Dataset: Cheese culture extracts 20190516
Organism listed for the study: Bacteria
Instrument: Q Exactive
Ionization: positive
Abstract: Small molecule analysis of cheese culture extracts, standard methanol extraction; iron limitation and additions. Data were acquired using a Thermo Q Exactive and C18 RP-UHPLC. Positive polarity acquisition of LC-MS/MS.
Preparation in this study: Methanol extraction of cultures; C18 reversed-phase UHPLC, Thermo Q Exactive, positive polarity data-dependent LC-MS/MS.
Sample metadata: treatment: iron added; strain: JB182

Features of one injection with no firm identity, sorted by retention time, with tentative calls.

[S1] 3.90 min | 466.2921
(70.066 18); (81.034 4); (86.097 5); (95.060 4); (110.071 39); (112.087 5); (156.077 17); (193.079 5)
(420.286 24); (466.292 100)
Tentative composition C24H40N3O6+. (p = 0.64).
Peak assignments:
- 466.292 C24H40N3O6+ precursor
- 420.286 C23H38N3O4+
- 156.077 C6H10N3O2+
- 112.087 C5H10N3+
- 110.071 C5H8N3+
- 95.060 C5H7N2+
- 86.097 C5H12N+
- 81.034 C5H5O+
- 70.066 C4H8N+

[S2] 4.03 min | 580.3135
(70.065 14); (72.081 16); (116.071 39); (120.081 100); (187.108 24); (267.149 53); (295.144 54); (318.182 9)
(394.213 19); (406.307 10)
[M+H]+ of C31H41N5O6; probably CC(NC(=O)C(NC(=O)C(Cc1ccccc1)NC(=O)C(N)Cc1ccccc1)C(C)C)C(=O)N1CCCC1C(=O)O or a near isomer. Likely class: Polypeptides. (p = 0.75).
Possible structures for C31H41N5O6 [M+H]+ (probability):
- 0.75 CC(NC(=O)C(NC(=O)C(Cc1ccccc1)NC(=O)C(N)Cc1ccccc1)C(C)C)C(=O)N1CCCC1C(=O)O
- 0.25 not listed
Peak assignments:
- 394.213 C23H28N3O3+
- 318.182 C17H24N3O3+
- 295.144 C18H19N2O2+
- 267.149 C17H19N2O+
- 187.108 C8H15N2O3+
- 120.081 C8H10N+
- 116.071 C5H10NO2+
- 72.081 C4H10N+
- 70.065 C4H8N+

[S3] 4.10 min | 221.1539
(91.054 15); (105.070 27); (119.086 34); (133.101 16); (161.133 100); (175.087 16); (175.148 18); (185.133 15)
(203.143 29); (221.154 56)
A weak lead: FA 14:3;O, C14H22O3, [M+H-H2O]+. (p = 0.54).
Peak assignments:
- 221.154 C14H21O2+ precursor
- 203.143 C14H19O+
- 185.133 C14H17+
- 175.148 C13H19+
- 161.133 C12H17+
- 133.101 C10H13+
- 119.086 C9H11+
- 105.070 C8H9+
- 91.054 C7H7+

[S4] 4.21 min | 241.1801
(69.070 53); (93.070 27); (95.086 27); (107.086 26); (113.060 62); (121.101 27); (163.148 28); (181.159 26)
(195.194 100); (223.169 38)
The ion is C14H25O3+. (p = 0.99).
Peak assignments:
- 223.169 C14H23O2+
- 181.159 C12H21O+
- 163.148 C12H19+
- 121.101 C9H13+
- 113.060 C6H9O2+
- 107.086 C8H11+
- 95.086 C7H11+
- 93.070 C7H9+
- 69.070 C5H9+

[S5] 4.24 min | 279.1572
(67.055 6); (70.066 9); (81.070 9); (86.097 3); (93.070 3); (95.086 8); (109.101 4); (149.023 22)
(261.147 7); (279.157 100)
Mass differences fit H2O to 261.147. Low-mass fragments fit 109.101 C8H13+, 95.086 C7H11+, 93.070 C7H9+, 86.097 C5H12N+, 81.070 C6H9+, 70.066 C4H8N+, 67.055 C5H7+. No confident formula. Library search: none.

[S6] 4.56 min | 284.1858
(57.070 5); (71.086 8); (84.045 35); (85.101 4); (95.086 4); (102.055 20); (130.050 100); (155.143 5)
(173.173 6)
Likely Glu-C10:0, CCCCCCCCCC(=O)NC(CCC(=O)O)C(=O)O (C15H27NO5, [M+H-H2O]+). Likely class: Carboxylic acids and derivatives. (p = 0.90).
Possible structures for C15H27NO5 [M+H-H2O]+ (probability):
- 0.90 Glu-C10:0, CCCCCCCCCC(=O)NC(CCC(=O)O)C(=O)O
- 0.10 not listed
Peak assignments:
- 155.143 C10H19O+
- 130.050 C5H8NO3+
- 102.055 C4H8NO2+
- 95.086 C7H11+
- 85.101 C6H13+
- 84.045 C4H6NO+
- 71.086 C5H11+
- 57.070 C4H9+

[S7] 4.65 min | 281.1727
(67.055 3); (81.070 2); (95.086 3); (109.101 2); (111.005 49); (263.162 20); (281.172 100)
Tentative composition C14H26NaO4+. This spectrum alone may not be enough to confirm it. (p = 0.53).
Peak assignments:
- 281.172 C14H26NaO4+ precursor
- 263.162 C14H24NaO3+
- 111.005 C3H4NaO3+
- 109.101 C8H13+
- 95.086 C7H11+
- 81.070 C6H9+
- 67.055 C5H7+

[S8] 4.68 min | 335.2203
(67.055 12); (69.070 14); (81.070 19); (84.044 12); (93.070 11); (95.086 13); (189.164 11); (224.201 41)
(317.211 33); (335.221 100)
Mass differences fit H2O to 317.211, C6H10O4 to 189.164. Low-mass fragments fit 95.086 C7H11+, 93.070 C7H9+, 84.044 C4H6NO+, 81.070 C6H9+, 69.070 C5H9+, 67.055 C5H7+. No confident formula. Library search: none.
